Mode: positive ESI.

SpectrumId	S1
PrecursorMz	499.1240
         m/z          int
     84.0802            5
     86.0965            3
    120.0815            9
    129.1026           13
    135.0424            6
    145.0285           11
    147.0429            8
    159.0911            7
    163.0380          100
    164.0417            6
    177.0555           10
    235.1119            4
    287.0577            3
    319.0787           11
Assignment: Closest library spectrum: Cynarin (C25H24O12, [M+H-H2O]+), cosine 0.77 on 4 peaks; too weak to name it. Low-mass fragments fit 159.0911 C10H11N2+, 129.1026 C6H13N2O+. RT 269 s.

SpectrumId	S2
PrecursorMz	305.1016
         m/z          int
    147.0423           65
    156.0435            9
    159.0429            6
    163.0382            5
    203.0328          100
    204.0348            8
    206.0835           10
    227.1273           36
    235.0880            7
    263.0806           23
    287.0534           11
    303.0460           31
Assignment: Tentatively Oxypeucedanin, CC(C)(O)C(O)COc1c2ccoc2cc2oc(=O)ccc12 or a related isomer (C16H16O6, [M+H]+). Much of the strong signal is not assigned to this ion. RT 274 s.

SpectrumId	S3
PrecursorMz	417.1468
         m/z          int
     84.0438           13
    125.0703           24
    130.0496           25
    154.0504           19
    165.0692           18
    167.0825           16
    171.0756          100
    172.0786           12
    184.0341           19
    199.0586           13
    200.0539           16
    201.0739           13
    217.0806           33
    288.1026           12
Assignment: Losses from the precursor: C5H7NO3 to 288.1026. Low-mass fragments fit 130.0496 C5H8NO3+, 84.0438 C4H6NO+. RT 303 s.

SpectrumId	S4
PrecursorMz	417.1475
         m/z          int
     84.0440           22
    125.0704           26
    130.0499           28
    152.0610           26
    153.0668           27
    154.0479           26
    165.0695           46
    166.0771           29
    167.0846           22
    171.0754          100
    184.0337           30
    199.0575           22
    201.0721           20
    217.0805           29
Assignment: Tentative formulas, best first: C15H26N2NaO10+ (96% of fragment height). Low-mass fragments fit 171.0754 C7H11N2O3+, 130.0499 C5H8NO3+, 84.0440 C4H6NO+. RT 316 s.

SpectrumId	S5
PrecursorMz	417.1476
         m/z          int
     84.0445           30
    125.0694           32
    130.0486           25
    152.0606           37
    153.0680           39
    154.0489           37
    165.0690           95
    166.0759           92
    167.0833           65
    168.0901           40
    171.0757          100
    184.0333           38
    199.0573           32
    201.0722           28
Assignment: Tentative formulas, best first: C15H26N2NaO10+ (95% of fragment height). Low-mass fragments fit 130.0486 C5H8NO3+, 84.0445 C4H6NO+. RT 313 s.

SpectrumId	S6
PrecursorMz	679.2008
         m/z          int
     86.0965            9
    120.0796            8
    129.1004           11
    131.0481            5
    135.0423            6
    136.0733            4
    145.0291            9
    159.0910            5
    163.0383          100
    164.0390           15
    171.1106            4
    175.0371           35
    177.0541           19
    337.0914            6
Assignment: Low-mass fragments fit 120.0796 C8H10N+, 86.0965 C5H12N+. RT 286 s.

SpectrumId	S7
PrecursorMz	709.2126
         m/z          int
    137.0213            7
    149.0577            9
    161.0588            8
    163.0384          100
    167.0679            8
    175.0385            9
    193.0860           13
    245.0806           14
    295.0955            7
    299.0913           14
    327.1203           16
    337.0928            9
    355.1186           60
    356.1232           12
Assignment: Not annotated. RT 269 s.

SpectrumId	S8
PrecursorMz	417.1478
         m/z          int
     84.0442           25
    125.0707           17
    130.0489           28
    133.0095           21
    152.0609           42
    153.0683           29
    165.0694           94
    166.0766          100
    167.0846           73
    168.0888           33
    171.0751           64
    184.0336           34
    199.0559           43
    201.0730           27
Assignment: Tentative formulas, best first: C21H25N2O5S+ (97% of fragment height). Low-mass fragments fit 171.0751 C7H11N2O3+, 130.0489 C5H8NO3+, 84.0442 C4H6NO+. RT 323 s.

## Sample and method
Source given for the study: food metagenome
MS platform: maXis
Method: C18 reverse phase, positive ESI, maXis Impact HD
Extract: ethanol-water
Material: food
Dataset: GFOP - Food - Plate1-26;28
Repository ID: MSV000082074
